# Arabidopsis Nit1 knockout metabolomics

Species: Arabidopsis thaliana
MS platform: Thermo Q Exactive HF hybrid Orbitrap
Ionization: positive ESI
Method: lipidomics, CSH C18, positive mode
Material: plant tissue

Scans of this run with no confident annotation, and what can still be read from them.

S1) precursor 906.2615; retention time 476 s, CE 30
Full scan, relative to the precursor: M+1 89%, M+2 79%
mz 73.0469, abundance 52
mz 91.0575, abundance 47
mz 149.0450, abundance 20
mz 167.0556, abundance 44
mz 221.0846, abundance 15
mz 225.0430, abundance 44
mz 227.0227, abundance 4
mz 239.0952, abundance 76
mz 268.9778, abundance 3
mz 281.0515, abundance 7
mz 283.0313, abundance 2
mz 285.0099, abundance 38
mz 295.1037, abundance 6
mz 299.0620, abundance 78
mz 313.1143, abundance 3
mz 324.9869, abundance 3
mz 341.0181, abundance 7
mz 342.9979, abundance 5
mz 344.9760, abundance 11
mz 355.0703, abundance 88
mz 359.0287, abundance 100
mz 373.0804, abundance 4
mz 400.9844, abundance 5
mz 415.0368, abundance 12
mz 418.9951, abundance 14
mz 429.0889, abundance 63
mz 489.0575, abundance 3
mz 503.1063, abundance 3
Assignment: Likely siloxane background ion.

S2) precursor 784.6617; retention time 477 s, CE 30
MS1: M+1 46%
mz 79.0543, abundance 17, ion C6H7+
mz 81.0700, abundance 100, ion C6H9+
mz 83.0856, abundance 12, ion C6H11+
mz 93.0699, abundance 29, ion C7H9+
mz 95.0856, abundance 85, ion C7H11+
mz 105.0702, abundance 13, ion C8H9+
mz 107.0857, abundance 42, ion C8H11+
mz 109.1013, abundance 57, ion C8H13+
mz 119.0856, abundance 25, ion C9H11+
mz 121.1015, abundance 49
mz 123.1170, abundance 41, ion C9H15+
mz 133.1015, abundance 21, ion C10H13+
mz 135.1167, abundance 36, ion C10H15+
mz 137.0601, abundance 14, ion C8H9O2+
mz 137.1327, abundance 23, ion C10H17+
mz 145.1015, abundance 13, ion C11H13+
mz 147.1171, abundance 27, ion C11H15+
mz 149.1328, abundance 43, ion C11H17+
mz 151.0757, abundance 18, ion C9H11O2+
mz 161.1326, abundance 17, ion C12H17+
mz 163.1486, abundance 19, ion C12H19+
mz 175.1486, abundance 25, ion C13H19+
mz 177.1638, abundance 19, ion C13H21+
mz 184.0743, abundance 13
mz 203.1799, abundance 12, ion C15H23+
mz 331.2631, abundance 32, ion C22H35O2+
mz 387.2897, abundance 44, ion C25H39O3+
mz 643.5309, abundance 86
Assignment: Ion formula probably C53H86NO3+.

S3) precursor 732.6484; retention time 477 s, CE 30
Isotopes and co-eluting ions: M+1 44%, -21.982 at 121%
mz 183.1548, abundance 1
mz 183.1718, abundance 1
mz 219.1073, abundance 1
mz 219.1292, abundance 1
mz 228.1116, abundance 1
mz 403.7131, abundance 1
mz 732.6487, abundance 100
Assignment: Composition C44H87NNaO5+; not identified further. Another ion of the same compound would help confirm this.
